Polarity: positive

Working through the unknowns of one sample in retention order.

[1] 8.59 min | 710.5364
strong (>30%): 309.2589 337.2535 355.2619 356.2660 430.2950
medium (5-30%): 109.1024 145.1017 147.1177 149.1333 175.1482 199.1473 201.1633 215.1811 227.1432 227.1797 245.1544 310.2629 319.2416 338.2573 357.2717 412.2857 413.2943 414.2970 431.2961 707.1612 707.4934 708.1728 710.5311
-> C44H72NO6+; most likely C44H71NO6 as [M+H]+. No structure assigned. Class: Steroids and steroid derivatives. (p = 0.96).
Structure candidates for C44H71NO6 [M+H]+, most likely first: CCCCCC=CCC=CCCCCCCCC(=O)OC1CCC2(C)C(CCC3C2CC(=O)C2(C)C(C(C)CCC(=O)NCC(=O)O)CCC32)C1 (in silico) 0.21 | something else 0.79
Fragment ions: 710.5311 C44H72NO6+ (precursor) | 430.2950 C26H40NO4+ | 412.2857 C26H38NO3+ | 337.2535 C24H33O+ | 319.2416 C24H31+ | 309.2589 C23H33+ | 245.1544 C16H21O2+ | 227.1797 C17H23+ | 227.1432 C16H19O+ | 201.1633 C15H21+ | 199.1473 C15H19+ | 175.1482 C13H19+ | 149.1333 C11H17+ | 147.1177 C11H15+ | 145.1017 C11H13+

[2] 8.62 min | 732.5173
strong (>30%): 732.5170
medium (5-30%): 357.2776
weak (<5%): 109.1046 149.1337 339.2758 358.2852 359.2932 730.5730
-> C44H71NNaO6+; most likely C44H71NO6 as [M+Na]+. No structure assigned. Class: Steroids and steroid derivatives. Another ion of the same compound would help confirm this. (p = 0.90).
Fragment ions: 732.5170 C44H71NNaO6+ (precursor) | 359.2932 C22H40NaO2+ | 357.2776 C22H38NaO2+

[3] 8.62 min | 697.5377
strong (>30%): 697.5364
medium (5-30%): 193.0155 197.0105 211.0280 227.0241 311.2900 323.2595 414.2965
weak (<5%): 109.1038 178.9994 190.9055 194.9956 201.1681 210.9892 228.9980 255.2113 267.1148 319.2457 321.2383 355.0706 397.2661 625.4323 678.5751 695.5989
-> Ion formula probably C44H73O6+. This scan alone may not settle the call.

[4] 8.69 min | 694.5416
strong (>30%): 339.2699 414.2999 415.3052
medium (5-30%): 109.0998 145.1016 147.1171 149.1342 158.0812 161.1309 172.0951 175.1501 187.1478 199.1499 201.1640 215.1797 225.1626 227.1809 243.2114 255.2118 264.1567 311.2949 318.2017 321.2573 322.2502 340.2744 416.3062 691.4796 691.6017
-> Ion formula probably C44H72NO5+. Another ion of the same compound would help confirm this. (p = 0.79).
Fragment ions: 414.2999 C26H40NO3+ | 321.2573 C24H33+ | 311.2949 C20H39O2+ | 255.2118 C19H27+ | 243.2114 C18H27+ | 215.1797 C16H23+ | 201.1640 C15H21+ | 187.1478 C14H19+ | 158.0812 C7H12NO3+ | 147.1171 C11H15+ | 145.1016 C11H13+

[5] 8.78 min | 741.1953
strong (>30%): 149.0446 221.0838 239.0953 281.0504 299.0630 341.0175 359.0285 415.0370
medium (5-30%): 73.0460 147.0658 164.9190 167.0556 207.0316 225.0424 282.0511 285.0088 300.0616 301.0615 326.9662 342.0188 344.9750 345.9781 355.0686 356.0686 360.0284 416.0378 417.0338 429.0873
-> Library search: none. Formula: undetermined. By mass alone: 149.0446 C5H9O5+, 147.0658 C6H11O4+.

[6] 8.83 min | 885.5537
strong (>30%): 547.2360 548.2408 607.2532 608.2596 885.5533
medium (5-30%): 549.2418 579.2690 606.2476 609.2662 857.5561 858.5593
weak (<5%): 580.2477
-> C55H73N4O6+; most likely C55H72N4O6 as [M+H]+. No structure assigned.

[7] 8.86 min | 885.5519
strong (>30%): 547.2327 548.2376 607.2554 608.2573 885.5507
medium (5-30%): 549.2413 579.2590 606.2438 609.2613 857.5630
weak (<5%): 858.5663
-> C55H73N4O6+; most likely C55H72N4O6 as [M+H]+. No structure assigned. Class: Tetrapyrroles and derivatives. (p = 0.90).
Structure candidates for C55H72N4O6 [M+H]+, most likely first: C=CC1=C(C)C2=NC1=CC1=NC(=C(CC)C1=CO)C=c1[nH]c3c(c1C)C(=O)C(C(=O)OC)C=3C1=NC(=C2)C(C)C1CCC(=O)OCC=C(C)CCCC(C)CCCC(C)CCCC(C)C 0.30 | C=CC1=C(C)C2=NC1=CC1=NC(=CC3=NC4=C(C5=NC(=C2)C(C)C5CCC(=O)OCC=C(C)CCCC(C)CCCC(C)CCCC(C)C)C(O)(C(=O)OC)C(=O)C4=C3C)C(CC)=C1C 0.07 | C=CC1=C2C=C3N=C(C=c4[nH]c5c(c4C)C(=O)C(C(=O)OC)C=5C4=NC(=CC(=N2)C1=CO)C(C)C4CCC(=O)OCC=C(C)CCCC(C)CCCC(C)CCCC(C)C)C(CC)=C3C 0.04 | something else 0.59
Fragment ions: 885.5507 C55H73N4O6+ (precursor) | 607.2554 C35H35N4O6+ | 579.2590 C34H35N4O5+ | 547.2327 C33H31N4O4+

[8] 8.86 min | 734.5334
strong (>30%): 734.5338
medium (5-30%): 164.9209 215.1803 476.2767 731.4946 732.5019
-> Ion formula probably C41H72N3O8+. This scan alone may not settle the call.

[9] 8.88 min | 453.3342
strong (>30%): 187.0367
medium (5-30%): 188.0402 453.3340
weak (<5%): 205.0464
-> Ion formula probably C28H46NaO3+. (p = 0.58).
Structure candidates for C28H46O3 [M+Na]+, most likely first: Cc1c(O)cc2c(c1C=O)OC(C)(CCCC(C)CCCC(C)CCCC(C)C)CC2 0.11 | Cc1cc(O)c(C=O)c2c1OC(C)(CCCC(C)CCCC(C)CCCC(C)C)CC2 0.10 | CC(=O)c1c(O)ccc2c1OC(C)(CCCC(C)CCCC(C)CCCC(C)C)CC2 0.06 | CC(=O)c1cc2c(cc1O)OC(C)(CCCC(C)CCCC(C)CCCC(C)C)CC2 0.04 | something else 0.69
Fragment ions: 453.3340 C28H46NaO3+ (precursor) | 187.0367 C9H8NaO3+

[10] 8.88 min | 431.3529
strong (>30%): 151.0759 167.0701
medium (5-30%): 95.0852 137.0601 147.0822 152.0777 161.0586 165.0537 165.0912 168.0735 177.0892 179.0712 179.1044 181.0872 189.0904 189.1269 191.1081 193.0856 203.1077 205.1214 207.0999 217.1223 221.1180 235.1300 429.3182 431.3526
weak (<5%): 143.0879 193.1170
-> C28H47O3+; most likely C28H46O3 as [M+H]+. No structure assigned. (p = 0.71).
Structure candidates for C28H46O3 [M+H]+, most likely first: CC1=C(C)C2=C(CCC(C)(CCCC(C)CCCC(C)CCCC(C)C)O2)C(=O)C1=O 0.11 | CC(=CCC1=C(O)C(C)=C(C)C(=O)C1=O)CCCC(C)CCCC(C)CCCC(C)C 0.06 | Cc1c(O)cc2c(c1C)OC(C)(CCCC(C)CCCC(C)CCCC(C)C)CC2=O 0.05 | Cc1c(O)cc2c(c1C=O)OC(C)(CCCC(C)CCCC(C)CCCC(C)C)CC2 0.03 | something else 0.75
Fragment ions: 431.3526 C28H47O3+ (precursor) | 221.1180 C13H17O3+ | 217.1223 C14H17O2+ | 205.1214 C13H17O2+ | 203.1077 C13H15O2+ | 193.0856 C11H13O3+ | 189.1269 C13H17O+ | 189.0904 C12H13O2+ | 179.0712 C10H11O3+ | 167.0701 C9H11O3+ | 165.0912 C10H13O2+ | 151.0759 C9H11O2+ | 137.0601 C8H9O2+ | 95.0852 C7H11+

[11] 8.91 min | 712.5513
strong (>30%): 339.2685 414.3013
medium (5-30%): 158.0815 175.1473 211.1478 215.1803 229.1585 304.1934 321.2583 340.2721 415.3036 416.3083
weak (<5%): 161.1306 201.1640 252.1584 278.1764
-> Tentatively CCCCCC=CCC=CCCCCCCCC(=O)OC1CCC2(C)C(CCC3C2CC(O)C2(C)C(C(C)CCC(=O)NCC(=O)O)CCC32)C1 or a related isomer (C44H73NO6, [M+H]+). Class: Steroids and steroid derivatives. (p = 0.58).
Structure candidates for C44H73NO6 [M+H]+, most likely first: CCCCCC=CCC=CCCCCCCCC(=O)OC1CCC2(C)C(CCC3C2CC(O)C2(C)C(C(C)CCC(=O)NCC(=O)O)CCC32)C1 0.58 | something else 0.42
Fragment ions: 414.3013 C26H40NO3+ | 339.2685 C24H35O+ | 321.2583 C24H33+ | 229.1585 C16H21O+ | 215.1803 C16H23+ | 211.1478 C16H19+ | 201.1640 C15H21+ | 175.1473 C13H19+ | 158.0815 C7H12NO3+

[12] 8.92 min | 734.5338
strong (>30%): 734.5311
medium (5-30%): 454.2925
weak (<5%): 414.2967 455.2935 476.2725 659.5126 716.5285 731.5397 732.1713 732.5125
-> C44H73NNaO6+; most likely C44H73NO6 as [M+Na]+. No structure assigned. Class: Steroids and steroid derivatives. This scan alone may not settle the call. (p = 0.83).
Structure candidates for C44H73NO6 [M+Na]+, most likely first: CCCCCC=CCC=CCCCCCCCC(=O)OC1CCC2(C)C(CCC3C2CC(O)C2(C)C(C(C)CCC(=O)NCC(=O)O)CCC32)C1 0.39 | CCCCCC=CCC=CCCCCCCCC(=O)OC1CCC2(C)C(C1)CC(O)C1C2CCC2(C)C(C(C)CCC(=O)NCC(=O)O)CCC12 (in silico) 0.05 | something else 0.56
Fragment ions: 734.5311 C44H73NNaO6+ (precursor) | 659.5126 C40H69NO6+• | 454.2925 C26H41NNaO4+ | 414.2967 C24H41NNaO3+

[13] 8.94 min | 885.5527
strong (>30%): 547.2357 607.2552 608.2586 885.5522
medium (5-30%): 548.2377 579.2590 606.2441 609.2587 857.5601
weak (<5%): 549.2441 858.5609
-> C55H73N4O6+; most likely C55H72N4O6 as [M+H]+. No structure assigned. Class: Tetrapyrroles and derivatives. (p = 0.90).
Structure candidates for C55H72N4O6 [M+H]+, most likely first: C=CC1=C(C)C2=NC1=CC1=NC(=C(CC)C1=CO)C=c1[nH]c3c(c1C)C(=O)C(C(=O)OC)C=3C1=NC(=C2)C(C)C1CCC(=O)OCC=C(C)CCCC(C)CCCC(C)CCCC(C)C 0.30 | C=CC1=C(C)C2=NC1=CC1=NC(=CC3=NC4=C(C5=NC(=C2)C(C)C5CCC(=O)OCC=C(C)CCCC(C)CCCC(C)CCCC(C)C)C(O)(C(=O)OC)C(=O)C4=C3C)C(CC)=C1C 0.07 | C=CC1=C2C=C3N=C(C=c4[nH]c5c(c4C)C(=O)C(C(=O)OC)C=5C4=NC(=CC(=N2)C1=CO)C(C)C4CCC(=O)OCC=C(C)CCCC(C)CCCC(C)CCCC(C)C)C(CC)=C3C 0.04 | something else 0.59
Fragment ions: 885.5522 C55H73N4O6+ (precursor) | 857.5601 C54H73N4O5+ (loss of CO) | 607.2552 C35H35N4O6+ | 579.2590 C34H35N4O5+

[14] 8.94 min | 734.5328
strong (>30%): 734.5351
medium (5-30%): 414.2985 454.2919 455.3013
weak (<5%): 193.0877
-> C44H73NNaO6+; most likely C44H73NO6 as [M+Na]+. No structure assigned. Class: Steroids and steroid derivatives. This scan alone may not settle the call. (p = 0.83).
Structure candidates for C44H73NO6 [M+Na]+, most likely first: CCCCCC=CCC=CCCCCCCCC(=O)OC1CCC2(C)C(CCC3C2CC(O)C2(C)C(C(C)CCC(=O)NCC(=O)O)CCC32)C1 0.39 | CCCCCC=CCC=CCCCCCCCC(=O)OC1CCC2(C)C(C1)CC(O)C1C2CCC2(C)C(C(C)CCC(=O)NCC(=O)O)CCC12 (in silico) 0.05 | something else 0.56
Fragment ions: 734.5351 C44H73NNaO6+ (precursor) | 455.3013 C26H42NNaO4+• | 454.2919 C26H41NNaO4+ | 414.2985 C24H41NNaO3+ | 193.0877 C14H11N+•

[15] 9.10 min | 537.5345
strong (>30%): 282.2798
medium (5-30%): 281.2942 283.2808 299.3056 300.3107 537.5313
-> C34H69N2O2+; most likely C34H68N2O2 as [M+H]+. No structure assigned. This scan alone may not settle the call. (p = 0.72).
Structure candidates for C34H68N2O2 [M+H]+, most likely first: N-[2-(hexadecanoylamino)ethyl]hexadecanamide, CCCCCCCCCCCCCCCC(=O)NCCNC(=O)CCCCCCCCCCCCCCC 0.25 | 2-hexyl-N-[2-(2-hexyldecanoylamino)ethyl]decanamide, CCCCCCCCC(CCCCCC)C(=O)NCCNC(=O)C(CCCCCC)CCCCCCCC 0.06 | something else 0.69
Fragment ions: 537.5313 C34H69N2O2+ (precursor) | 299.3056 C18H39N2O+ | 282.2798 C18H36NO+

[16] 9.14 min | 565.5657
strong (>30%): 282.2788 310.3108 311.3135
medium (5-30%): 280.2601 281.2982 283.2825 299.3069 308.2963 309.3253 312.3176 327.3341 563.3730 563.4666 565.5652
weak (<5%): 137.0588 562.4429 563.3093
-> Likely N-[2-(hexadecanoylamino)ethyl]octadecanamide, CCCCCCCCCCCCCCCCCC(=O)NCCNC(=O)CCCCCCCCCCCCCCC or a close isomer (C36H72N2O2, [M+H]+). Class: Fatty Acyls. This scan alone may not settle the call. (p = 0.72).
Structure candidates for C36H72N2O2 [M+H]+, most likely first: N-[2-(hexadecanoylamino)ethyl]octadecanamide, CCCCCCCCCCCCCCCCCC(=O)NCCNC(=O)CCCCCCCCCCCCCCC 0.72 | something else 0.28
Fragment ions: 565.5652 C36H73N2O2+ (precursor) | 310.3108 C20H40NO+ | 282.2788 C18H36NO+ | 137.0588 C8H9O2+

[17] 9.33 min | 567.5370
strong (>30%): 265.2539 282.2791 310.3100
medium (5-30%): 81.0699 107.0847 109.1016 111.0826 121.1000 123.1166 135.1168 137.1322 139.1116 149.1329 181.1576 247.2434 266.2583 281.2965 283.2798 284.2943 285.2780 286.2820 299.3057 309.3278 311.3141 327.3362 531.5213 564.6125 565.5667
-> Ion formula probably C36H71O4+. This scan alone may not settle the call. Much of the strong signal is not assigned to this ion.

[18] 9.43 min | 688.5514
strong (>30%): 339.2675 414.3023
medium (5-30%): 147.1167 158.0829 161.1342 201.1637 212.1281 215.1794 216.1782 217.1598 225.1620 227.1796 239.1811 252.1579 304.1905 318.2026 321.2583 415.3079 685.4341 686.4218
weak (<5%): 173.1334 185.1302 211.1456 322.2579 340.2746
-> Ion formula C42H74NO6+; adduct and structure open.

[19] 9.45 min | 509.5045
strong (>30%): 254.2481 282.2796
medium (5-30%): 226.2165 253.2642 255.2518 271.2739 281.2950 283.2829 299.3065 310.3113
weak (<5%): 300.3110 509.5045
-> Tentatively N-[2-(tetradecanoylamino)ethyl]hexadecanamide, CCCCCCCCCCCCCCCC(=O)NCCNC(=O)CCCCCCCCCCCCC or a related isomer (C32H64N2O2, [M+H]+). Class: Fatty Acyls. (p = 0.50).
Structure candidates for C32H64N2O2 [M+H]+, most likely first: N-[2-(tetradecanoylamino)ethyl]hexadecanamide, CCCCCCCCCCCCCCCC(=O)NCCNC(=O)CCCCCCCCCCCCC 0.50 | something else 0.50
Fragment ions: 509.5045 C32H65N2O2+ (precursor) | 310.3113 C20H40NO+ | 299.3065 C18H39N2O+ | 282.2796 C18H36NO+ | 281.2950 C18H37N2+ | 271.2739 C16H35N2O+ | 254.2481 C16H32NO+ | 253.2642 C16H33N2+ | 226.2165 C14H28NO+
